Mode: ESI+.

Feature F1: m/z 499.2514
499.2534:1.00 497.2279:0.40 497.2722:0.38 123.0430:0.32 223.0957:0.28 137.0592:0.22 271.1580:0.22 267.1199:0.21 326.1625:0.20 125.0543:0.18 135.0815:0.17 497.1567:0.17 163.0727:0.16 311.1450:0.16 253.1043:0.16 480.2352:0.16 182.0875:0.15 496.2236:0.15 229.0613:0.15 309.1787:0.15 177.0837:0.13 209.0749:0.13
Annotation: Unassigned. RT 855 s.

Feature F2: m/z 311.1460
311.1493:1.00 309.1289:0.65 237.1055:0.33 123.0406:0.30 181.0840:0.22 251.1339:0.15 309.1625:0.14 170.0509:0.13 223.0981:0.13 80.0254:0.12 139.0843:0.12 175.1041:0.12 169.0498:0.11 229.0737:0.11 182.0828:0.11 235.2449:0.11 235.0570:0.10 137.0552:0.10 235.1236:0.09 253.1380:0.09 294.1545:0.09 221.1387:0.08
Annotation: Unassigned. RT 856 s.

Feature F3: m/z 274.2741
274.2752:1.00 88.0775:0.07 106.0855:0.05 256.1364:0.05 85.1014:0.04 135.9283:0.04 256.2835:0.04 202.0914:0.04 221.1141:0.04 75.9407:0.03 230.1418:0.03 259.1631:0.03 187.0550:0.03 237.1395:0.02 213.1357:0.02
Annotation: Best ion formula, uncertain: C16H36NO2+. RT 857 s.

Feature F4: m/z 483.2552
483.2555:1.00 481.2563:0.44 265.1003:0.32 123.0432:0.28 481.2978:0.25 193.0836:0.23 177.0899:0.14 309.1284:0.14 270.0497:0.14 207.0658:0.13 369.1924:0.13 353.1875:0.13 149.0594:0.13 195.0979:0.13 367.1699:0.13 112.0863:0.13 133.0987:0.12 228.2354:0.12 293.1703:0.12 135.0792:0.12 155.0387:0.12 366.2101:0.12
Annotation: Fragments with one fitting formula: 112.0863 C5H10N3+. RT 857 s.

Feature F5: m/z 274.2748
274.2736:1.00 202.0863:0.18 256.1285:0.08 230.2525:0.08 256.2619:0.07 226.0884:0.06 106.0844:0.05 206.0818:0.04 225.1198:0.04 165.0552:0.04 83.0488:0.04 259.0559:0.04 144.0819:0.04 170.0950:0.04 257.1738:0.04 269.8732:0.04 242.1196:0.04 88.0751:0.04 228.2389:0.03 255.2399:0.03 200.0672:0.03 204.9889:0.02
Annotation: Best ion formula, uncertain: C16H36NO2+. RT 860 s.

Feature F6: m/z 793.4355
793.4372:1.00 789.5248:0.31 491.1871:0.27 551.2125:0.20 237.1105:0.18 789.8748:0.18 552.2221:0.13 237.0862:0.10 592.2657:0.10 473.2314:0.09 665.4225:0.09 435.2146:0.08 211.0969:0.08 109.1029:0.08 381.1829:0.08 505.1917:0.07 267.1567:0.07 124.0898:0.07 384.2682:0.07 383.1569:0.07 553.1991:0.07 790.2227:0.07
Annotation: Best ion formula, uncertain: C40H66NaO14+. RT 860 s.

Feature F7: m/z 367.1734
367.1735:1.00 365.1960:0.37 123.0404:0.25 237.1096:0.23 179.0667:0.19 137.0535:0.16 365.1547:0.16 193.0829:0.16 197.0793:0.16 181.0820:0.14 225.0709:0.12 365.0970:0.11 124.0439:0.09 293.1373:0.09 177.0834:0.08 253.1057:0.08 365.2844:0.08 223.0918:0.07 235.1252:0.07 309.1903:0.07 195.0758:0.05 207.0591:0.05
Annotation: Best ion formula, uncertain: C17H28NaO7+. This spectrum alone may not be enough to confirm it. RT 861 s.

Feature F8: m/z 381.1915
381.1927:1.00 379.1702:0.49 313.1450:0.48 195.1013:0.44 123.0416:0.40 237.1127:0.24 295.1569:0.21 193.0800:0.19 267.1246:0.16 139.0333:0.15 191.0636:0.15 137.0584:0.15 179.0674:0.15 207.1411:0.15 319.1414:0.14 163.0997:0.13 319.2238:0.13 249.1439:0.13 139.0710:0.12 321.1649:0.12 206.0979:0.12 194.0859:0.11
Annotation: Main product ions: 237.1127 C13H17O4+, 195.1013 C11H15O3+. Best ion formula, uncertain: C20H29O7+. RT 862 s.

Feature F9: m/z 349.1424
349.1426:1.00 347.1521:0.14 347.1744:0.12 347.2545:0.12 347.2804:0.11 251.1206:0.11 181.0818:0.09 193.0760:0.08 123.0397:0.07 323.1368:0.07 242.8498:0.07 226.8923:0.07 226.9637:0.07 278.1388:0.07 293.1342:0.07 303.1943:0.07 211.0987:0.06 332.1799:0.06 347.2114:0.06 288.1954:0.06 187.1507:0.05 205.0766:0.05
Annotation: Best ion formula, uncertain: C20H22NaO4+. Another ion of the same compound would help confirm this. RT 863 s.

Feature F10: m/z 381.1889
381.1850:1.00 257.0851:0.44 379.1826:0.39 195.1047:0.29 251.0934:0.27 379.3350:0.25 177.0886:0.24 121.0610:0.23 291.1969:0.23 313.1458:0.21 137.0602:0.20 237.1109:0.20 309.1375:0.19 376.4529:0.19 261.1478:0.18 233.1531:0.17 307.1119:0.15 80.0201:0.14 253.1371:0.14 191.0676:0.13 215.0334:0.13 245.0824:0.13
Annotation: Fragments with one fitting formula: 137.0602 C8H9O2+. RT 863 s.

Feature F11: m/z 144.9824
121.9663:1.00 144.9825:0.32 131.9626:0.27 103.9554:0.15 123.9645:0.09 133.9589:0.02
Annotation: Likely inorganic or metal-containing ion. A better scan would help confirm this. RT 864 s.

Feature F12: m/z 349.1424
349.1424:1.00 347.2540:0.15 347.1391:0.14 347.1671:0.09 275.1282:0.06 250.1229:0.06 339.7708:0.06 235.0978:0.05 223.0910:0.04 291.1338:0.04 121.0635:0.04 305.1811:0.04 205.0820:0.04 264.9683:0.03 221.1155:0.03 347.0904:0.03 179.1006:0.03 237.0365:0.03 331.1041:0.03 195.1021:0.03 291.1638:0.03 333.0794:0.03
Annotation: Best ion formula, uncertain: C20H22NaO4+. Another ion of the same compound would help confirm this. RT 864 s.

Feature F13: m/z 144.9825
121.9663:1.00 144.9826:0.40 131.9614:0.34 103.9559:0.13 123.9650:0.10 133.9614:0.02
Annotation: Likely inorganic or metal-containing ion. RT 865 s.

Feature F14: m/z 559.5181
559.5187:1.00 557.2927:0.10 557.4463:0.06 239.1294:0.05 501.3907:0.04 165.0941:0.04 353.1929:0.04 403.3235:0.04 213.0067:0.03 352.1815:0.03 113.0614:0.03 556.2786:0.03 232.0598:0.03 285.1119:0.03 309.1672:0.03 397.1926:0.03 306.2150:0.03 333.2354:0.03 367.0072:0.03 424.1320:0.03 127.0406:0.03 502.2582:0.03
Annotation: Best ion formula, uncertain: C34H68N2NaO2+. Another ion of the same compound would help confirm this. RT 865 s.

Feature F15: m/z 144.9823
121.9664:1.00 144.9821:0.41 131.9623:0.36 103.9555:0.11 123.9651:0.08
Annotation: Likely inorganic or metal-containing ion. RT 866 s.

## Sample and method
Sample origin: Citrus sinensis
Acquired on: maXis 4G
Preparation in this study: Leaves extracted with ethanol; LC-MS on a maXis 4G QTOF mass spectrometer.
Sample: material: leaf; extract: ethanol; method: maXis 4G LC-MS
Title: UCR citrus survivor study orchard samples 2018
